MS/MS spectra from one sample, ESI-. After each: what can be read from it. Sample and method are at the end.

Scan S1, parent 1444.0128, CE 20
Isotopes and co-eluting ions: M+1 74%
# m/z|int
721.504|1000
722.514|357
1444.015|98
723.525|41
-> Ion formula C76H149O20P2-; adduct and structure open. This ion alone may not settle the call. Much of the strong signal is not assigned to this ion. RT 238 s.

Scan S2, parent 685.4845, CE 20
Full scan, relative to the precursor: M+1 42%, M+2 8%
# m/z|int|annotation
279.233|1000|C18H31O2-
255.230|288|
280.236|251|
685.482|168|precursor
255.252|114|
423.265|98|C24H40O4P-
110.985|40|CH4O4P-
-> Likely formula C38H71O8P ([M-H]-, ion C38H70O8P-). Class: Glycerophospholipids. This scan alone may not settle the call. (p = 0.92). RT 244 s.

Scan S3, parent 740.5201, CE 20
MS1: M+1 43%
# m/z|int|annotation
277.216|1000|C18H29O2-
740.514|427|
283.261|384|
279.235|354|C18H31O2-
278.217|174|
284.264|57|
140.010|52|
255.228|47|
-> Tentatively the lipid PE 36:3 (C41H76NO8P, [M-H]-). (p = 0.50). RT 262 s.

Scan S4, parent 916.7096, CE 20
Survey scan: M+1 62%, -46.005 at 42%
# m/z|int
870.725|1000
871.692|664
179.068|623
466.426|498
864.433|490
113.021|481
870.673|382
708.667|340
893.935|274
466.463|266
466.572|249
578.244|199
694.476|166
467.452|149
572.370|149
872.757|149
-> Ion formula C51H98NO12-; adduct and structure open. This scan alone may not settle the call. RT 346 s.

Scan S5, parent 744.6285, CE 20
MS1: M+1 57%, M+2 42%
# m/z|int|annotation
708.650|1000|C44H86NO5-
709.661|554|
744.625|270|precursor
411.393|178|
412.396|127|
365.379|109|C25H49O-
455.424|84|
466.433|76|
710.672|76|
406.399|58|
454.437|58|
-> Tentatively the lipid Cer 44:1;O4 (C44H87NO5, [M+Cl]-). This ion alone may not settle the call. (p = 0.53). RT 372 s.

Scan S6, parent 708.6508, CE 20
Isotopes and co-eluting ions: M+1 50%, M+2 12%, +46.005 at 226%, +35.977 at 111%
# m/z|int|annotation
708.654|1000|precursor
365.380|256|C25H49O-
411.386|251|C26H51O3-
454.432|136|
466.429|106|C29H56NO3-
366.388|84|
253.215|75|
412.388|56|
467.431|47|
410.401|44|C26H52NO2-
266.243|33|
265.216|32|C17H29O2-
455.434|29|
418.398|22|
673.625|21|
406.404|20|C27H52NO-
363.363|16|C25H47O-
393.367|16|
-> Tentatively the lipid Cer 44:1;O4 (C44H87NO5, [M-H]-). (p = 0.56). RT 372 s.

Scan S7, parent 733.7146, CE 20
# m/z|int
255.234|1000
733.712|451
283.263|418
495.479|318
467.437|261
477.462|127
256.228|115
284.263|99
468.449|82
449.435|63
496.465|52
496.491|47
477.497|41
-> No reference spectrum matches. Candidate ion formulas, none certain: C48H93O4- 0.21. RT 506 s.

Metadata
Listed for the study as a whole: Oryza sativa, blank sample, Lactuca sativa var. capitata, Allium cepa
Acquired on: Waters Xevo G2 Q-Tof
Run details: organism: Benincasa hispida; growth med: soil (promix and vermiculite); tissue: leaf, stem; cultivar: Hime tougan
Data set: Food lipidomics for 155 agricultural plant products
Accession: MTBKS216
